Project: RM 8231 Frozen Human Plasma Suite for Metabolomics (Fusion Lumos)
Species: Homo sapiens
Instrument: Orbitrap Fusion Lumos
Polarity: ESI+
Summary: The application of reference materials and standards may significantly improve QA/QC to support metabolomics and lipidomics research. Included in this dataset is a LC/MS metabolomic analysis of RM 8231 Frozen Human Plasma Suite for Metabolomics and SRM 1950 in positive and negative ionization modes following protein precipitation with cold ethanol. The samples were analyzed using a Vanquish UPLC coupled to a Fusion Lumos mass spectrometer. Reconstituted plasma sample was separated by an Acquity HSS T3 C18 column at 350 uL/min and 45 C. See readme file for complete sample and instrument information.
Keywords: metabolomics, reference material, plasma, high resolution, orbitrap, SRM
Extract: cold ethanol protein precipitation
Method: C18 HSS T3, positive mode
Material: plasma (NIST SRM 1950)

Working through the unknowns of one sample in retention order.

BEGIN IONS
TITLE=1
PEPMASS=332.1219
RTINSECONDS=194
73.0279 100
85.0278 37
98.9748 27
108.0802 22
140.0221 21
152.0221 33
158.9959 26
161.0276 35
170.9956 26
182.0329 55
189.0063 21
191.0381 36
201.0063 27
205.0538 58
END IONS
By mass alone: 108.0802 C7H10N+, 85.0278 C4H5O2+, 73.0279 C3H5O2+. No confident formula. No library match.

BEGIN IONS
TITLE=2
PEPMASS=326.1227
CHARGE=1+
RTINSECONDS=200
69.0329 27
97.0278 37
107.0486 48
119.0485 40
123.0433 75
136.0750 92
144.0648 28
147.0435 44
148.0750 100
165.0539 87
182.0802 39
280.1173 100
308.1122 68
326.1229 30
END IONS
Neutral losses: H2O to 308.1122, CH2O2 to 280.1173, C8H13NO5 to 123.0433. Peaks explained: 165.0539 C9H9O3+, 148.0750 C9H10NO+, 147.0435 C9H7O2+, 136.0750 C8H10NO+, 123.0433 C7H7O2+, 107.0486 C7H7O+. The ion is C15H20NO7+. Likely class: Carboxylic acids and derivatives. (p = 1.00)

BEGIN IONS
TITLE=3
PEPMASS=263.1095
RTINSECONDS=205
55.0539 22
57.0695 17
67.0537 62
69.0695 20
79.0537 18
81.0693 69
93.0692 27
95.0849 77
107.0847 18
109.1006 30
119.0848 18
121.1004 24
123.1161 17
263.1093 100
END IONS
Ranked ion formulas (unconfirmed): C15H19O2S+, score 0.87. If C15H19O2S+: fragment formulas: 121.1004 C9H13+, 109.1006 C8H13+, 95.0849 C7H11+, 93.0692 C7H9+, 81.0693 C6H9+, 67.0537 C5H7+. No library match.

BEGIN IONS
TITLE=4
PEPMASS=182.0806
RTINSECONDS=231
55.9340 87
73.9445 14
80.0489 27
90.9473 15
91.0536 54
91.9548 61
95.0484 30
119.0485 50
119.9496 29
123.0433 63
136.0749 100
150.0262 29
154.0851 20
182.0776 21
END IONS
Neutral losses: CO to 154.0851, CH2O2 to 136.0749. Assigned ions: 136.0749 C8H10NO+, 123.0433 C7H7O2+, 119.0485 C8H7O+, 95.0484 C6H7O+, 91.0536 C7H7+, 80.0489 C5H6N+. [M+H]+ of C9H11NO3, probably Tyrosine, NC(Cc1ccc(O)cc1)C(=O)O. Likely class: Carboxylic acids and derivatives. (p = 0.84).
Candidates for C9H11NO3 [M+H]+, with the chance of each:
- 84% Tyrosine, NC(Cc1ccc(O)cc1)C(=O)O
- 16% other

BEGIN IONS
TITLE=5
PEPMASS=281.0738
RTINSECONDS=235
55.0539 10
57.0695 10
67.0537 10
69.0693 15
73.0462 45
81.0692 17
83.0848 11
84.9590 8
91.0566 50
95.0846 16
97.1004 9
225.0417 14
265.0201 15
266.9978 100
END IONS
Reads as siloxane background ion. (p = 0.95)

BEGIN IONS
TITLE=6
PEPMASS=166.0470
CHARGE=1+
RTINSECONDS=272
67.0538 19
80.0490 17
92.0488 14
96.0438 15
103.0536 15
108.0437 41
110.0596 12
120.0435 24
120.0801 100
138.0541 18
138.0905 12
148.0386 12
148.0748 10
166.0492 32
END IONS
The ion is C6H9NNaO3+. Another ion of the same compound would help confirm this.

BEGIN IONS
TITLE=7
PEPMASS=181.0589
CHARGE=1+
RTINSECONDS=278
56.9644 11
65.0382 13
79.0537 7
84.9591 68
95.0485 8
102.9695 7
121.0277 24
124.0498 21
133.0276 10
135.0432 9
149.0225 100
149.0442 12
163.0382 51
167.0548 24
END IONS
By mass alone: 124.0498 C5H6N3O+, 95.0485 C6H7O+, 79.0537 C6H7+, 65.0382 C5H5+. No confident formula. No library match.

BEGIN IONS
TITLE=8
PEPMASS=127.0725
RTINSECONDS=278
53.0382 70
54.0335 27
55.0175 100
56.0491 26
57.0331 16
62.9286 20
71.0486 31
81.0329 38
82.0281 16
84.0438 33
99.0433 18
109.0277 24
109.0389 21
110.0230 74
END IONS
By mass alone: 84.0438 C4H6NO+, 81.0329 C5H5O+, 71.0486 C4H7O+, 55.0175 C3H3O+, 53.0382 C4H5+. Possible markers: 84.0438 (glutamate or glutamine fragment). No confident formula. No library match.

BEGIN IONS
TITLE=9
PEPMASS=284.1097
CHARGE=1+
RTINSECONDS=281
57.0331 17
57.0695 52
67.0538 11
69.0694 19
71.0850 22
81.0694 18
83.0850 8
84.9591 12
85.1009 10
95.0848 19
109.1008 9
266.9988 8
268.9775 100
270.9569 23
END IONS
By mass alone: 95.0848 C7H11+, 81.0694 C6H9+, 71.0850 C5H11+, 69.0694 C5H9+, 57.0695 C4H9+. No confident formula. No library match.

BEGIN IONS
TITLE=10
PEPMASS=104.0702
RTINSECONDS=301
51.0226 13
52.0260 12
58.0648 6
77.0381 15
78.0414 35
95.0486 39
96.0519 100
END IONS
Fragment formulas: 58.0648 C3H8N+, 51.0226 C4H3+. Tentative composition C4H10NO2+. Much of the strong signal is not assigned to this ion.

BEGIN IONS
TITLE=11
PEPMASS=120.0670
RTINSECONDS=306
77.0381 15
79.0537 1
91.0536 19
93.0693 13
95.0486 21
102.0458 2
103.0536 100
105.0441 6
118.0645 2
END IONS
By mass alone: 105.0441 C6H5N2+, 91.0536 C7H7+, 77.0381 C6H5+. Possible markers: 91.0536 (benzyl or tropylium). No confident formula. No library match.

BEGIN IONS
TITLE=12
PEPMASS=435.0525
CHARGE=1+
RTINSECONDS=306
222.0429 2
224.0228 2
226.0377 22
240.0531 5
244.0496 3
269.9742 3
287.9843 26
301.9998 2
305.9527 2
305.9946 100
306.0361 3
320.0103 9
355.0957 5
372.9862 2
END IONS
No confident formula. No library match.

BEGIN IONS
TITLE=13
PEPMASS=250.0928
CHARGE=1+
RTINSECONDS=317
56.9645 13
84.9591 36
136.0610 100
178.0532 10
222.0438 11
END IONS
Tentative composition C10H12N5O3+. (p = 0.68).
Candidates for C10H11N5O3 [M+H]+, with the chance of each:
- 22% Nc1ncnc2c1ncn2C1OC(CO)C2OC21
- 3% 2-(6-aminopurin-9-yl)-5-methylideneoxolane-3,4-diol, C=C1OC(n2cnc3c(N)ncnc32)C(O)C1O
- 75% other

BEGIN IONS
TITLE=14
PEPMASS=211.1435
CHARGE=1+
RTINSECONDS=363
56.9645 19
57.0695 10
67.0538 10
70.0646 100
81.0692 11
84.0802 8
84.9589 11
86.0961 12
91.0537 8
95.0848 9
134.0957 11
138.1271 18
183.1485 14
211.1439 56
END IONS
Neutral losses: CO to 183.1485. Main product ions: 138.1271 C9H16N+, 70.0646 C4H8N+. [M+H]+ of C11H18N2O2; probably Cyclo(proline-leucine), CC(C)CC1NC(=O)C2CCCN2C1=O or a near isomer. Likely class: Carboxylic acids and derivatives. (p = 0.80).
Candidates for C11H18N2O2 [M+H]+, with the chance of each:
- 80% Cyclo(proline-leucine), CC(C)CC1NC(=O)C2CCCN2C1=O
- 20% other

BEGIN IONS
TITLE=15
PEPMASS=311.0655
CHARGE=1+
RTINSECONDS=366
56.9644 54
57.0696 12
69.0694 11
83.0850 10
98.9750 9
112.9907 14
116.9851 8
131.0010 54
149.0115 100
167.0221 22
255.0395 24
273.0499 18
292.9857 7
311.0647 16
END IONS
Neutral losses: C6H10O5 to 149.0115, C6H12O6 to 131.0010. By mass alone: 83.0850 C6H11+, 69.0694 C5H9+, 57.0696 C4H9+. No confident formula. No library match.
